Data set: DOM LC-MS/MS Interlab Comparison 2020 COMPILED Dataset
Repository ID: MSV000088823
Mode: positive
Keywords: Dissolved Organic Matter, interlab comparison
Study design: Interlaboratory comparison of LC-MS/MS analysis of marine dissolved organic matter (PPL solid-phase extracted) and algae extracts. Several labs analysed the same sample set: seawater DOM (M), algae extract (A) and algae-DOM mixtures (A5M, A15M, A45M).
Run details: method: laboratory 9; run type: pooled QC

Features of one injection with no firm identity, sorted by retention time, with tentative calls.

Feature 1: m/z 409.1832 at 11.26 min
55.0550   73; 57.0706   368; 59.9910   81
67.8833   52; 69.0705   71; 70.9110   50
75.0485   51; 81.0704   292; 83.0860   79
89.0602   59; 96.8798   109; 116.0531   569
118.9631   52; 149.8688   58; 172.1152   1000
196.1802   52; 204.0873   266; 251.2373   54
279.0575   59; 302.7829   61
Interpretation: Unassigned.

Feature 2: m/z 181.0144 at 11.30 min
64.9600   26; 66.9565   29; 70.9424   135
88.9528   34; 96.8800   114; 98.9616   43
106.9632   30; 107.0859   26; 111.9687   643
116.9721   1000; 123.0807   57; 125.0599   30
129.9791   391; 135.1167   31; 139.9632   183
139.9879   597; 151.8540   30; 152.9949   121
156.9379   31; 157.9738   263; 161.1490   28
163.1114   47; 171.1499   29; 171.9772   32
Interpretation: Likely inorganic or metal-containing ion.

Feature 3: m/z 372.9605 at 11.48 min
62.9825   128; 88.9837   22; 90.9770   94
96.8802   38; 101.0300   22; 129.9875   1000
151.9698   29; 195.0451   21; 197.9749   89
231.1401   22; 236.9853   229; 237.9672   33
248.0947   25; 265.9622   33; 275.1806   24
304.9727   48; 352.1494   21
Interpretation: Likely inorganic or metal-containing ion.

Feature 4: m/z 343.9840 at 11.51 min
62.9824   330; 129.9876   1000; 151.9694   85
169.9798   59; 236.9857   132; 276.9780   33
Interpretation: Likely inorganic or metal-containing ion.

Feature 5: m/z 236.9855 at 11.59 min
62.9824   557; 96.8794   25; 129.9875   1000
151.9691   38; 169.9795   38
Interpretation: Likely inorganic or metal-containing ion.

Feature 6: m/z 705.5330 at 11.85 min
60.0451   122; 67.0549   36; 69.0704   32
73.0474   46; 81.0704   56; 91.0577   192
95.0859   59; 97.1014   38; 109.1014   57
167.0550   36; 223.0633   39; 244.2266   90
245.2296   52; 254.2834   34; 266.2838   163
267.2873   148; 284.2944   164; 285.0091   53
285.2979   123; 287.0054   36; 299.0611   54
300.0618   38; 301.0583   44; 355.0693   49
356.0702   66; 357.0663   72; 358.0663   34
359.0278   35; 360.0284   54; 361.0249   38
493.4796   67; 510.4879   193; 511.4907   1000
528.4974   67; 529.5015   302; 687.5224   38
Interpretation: Best ion formula, uncertain: C38H74NO10+. What was isolated is the M+1 isotope of that ion.

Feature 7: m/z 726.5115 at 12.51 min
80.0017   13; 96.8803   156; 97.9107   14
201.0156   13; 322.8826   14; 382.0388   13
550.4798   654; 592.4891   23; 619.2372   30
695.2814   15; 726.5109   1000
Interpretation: Best ion formula, uncertain: C38H73NNaO10+.

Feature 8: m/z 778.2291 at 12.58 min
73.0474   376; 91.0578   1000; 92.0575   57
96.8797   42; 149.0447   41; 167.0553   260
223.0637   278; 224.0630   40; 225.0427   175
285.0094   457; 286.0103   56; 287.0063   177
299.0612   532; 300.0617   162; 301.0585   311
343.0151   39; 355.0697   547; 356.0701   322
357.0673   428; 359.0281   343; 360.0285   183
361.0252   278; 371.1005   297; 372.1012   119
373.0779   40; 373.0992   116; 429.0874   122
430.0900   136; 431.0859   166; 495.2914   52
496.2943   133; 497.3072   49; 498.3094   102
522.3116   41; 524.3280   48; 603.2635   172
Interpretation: Likely siloxane background ion.

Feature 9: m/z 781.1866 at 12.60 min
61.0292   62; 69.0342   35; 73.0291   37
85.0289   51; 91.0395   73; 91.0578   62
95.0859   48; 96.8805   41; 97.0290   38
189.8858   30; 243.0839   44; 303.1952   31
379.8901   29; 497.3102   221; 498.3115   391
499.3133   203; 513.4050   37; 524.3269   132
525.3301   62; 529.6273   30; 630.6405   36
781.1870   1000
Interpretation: No confident match or formula.

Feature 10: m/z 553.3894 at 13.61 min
96.0004   26; 96.8799   48; 118.0601   25
189.2391   29; 263.1972   26; 279.0706   26
313.1804   1000 = C15H30NaO3S+; 379.9996   27; 553.3890   715 = C30H58NaO5S+ (precursor)
Interpretation: [M+Na]+ of C30H58O5S; probably CCCCCCCCCCCCOC(=O)CCSCCC(=O)OCCCCCCC(O)CCCCC or a near isomer. Likely class: Carboxylic acids and derivatives. This ion alone may not settle the call.

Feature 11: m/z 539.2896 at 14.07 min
55.0186   102 = C3H3O+; 55.0550   77 = C4H7+; 57.0343   152 = C3H5O+
57.0707   638 = C4H9+; 61.0292   72 = C2H5O2+; 67.0549   169 = C5H7+
69.0342   240 = C4H5O+; 69.0705   165 = C5H9+; 71.0862   574 = C5H11+
73.0290   521 = C3H5O2+; 81.0341   158 = C5H5O+; 81.0704   375 = C6H9+
83.0861   343 = C6H11+; 85.0289   361 = C4H5O2+; 85.1017   400 = C6H13+
95.0860   593 = C7H11+; 97.0288   148 = C5H5O2+; 97.1016   208 = C7H13+
99.0445   223 = C5H7O2+; 109.0287   623 = C6H5O2+; 109.1015   331 = C8H13+
111.0443   612 = C6H7O2+; 111.1171   68 = C8H15+; 123.1170   192 = C9H15+
127.0391   473 = C6H7O3+; 132.9954   349 = C4H5O3S+; 137.1324   108 = C10H17+
151.0059   134 = C4H7O4S+; 172.9902   95 = C6H5O4S+; 191.0007   490 = C6H7O5S+
209.0113   128 = C6H9O6S+; 221.2263   64 = C16H29+; 239.2367   988 = C16H31O+
257.2473   155 = C16H33O2+; 313.2734   584 = C19H37O3+; 539.2883   1000 = C25H47O10S+ (precursor)
Interpretation: Best ion formula, uncertain: C25H47O10S+. This ion alone may not settle the call.

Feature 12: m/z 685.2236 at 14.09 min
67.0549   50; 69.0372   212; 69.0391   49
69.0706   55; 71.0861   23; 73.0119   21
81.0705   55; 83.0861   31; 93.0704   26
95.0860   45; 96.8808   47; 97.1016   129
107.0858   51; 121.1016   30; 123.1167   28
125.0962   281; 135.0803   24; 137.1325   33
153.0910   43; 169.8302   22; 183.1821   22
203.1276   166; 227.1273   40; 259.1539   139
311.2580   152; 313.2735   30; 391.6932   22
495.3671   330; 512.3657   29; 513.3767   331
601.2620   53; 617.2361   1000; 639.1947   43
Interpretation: No confident match or formula.

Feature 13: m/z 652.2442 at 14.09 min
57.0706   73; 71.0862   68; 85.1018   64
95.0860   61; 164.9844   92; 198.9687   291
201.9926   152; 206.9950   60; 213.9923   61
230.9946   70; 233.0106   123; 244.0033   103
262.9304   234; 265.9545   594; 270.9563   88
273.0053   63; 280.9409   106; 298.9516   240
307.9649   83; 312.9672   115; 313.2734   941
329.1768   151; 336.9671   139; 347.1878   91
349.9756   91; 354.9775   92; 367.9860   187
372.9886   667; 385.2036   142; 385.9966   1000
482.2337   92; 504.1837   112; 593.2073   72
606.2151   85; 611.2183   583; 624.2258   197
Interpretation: No confident match or formula.

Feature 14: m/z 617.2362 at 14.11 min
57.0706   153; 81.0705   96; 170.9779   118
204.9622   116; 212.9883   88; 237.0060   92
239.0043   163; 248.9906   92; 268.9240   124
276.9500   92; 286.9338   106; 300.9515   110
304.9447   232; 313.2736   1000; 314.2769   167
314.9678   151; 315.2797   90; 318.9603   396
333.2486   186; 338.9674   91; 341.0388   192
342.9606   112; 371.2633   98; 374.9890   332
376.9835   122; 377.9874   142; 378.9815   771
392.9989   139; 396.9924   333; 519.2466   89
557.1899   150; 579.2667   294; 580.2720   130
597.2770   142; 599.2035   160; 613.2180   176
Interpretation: Unknown.

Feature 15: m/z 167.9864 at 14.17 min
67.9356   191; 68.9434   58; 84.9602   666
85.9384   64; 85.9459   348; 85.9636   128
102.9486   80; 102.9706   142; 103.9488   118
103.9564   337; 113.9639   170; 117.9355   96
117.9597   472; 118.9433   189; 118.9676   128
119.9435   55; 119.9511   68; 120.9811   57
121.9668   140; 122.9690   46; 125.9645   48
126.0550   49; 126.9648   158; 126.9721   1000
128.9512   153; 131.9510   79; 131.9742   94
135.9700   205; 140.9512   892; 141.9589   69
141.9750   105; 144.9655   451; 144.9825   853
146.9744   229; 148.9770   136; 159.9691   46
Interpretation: Likely inorganic or metal-containing ion.

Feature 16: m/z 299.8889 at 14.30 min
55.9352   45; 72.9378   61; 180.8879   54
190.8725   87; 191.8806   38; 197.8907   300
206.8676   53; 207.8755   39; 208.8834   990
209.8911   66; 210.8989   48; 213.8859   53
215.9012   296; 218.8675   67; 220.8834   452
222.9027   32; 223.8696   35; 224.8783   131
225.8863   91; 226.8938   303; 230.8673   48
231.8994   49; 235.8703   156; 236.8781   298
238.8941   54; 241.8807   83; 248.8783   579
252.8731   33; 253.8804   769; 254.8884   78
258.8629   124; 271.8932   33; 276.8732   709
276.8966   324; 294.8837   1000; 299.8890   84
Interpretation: Likely inorganic or metal-containing ion.
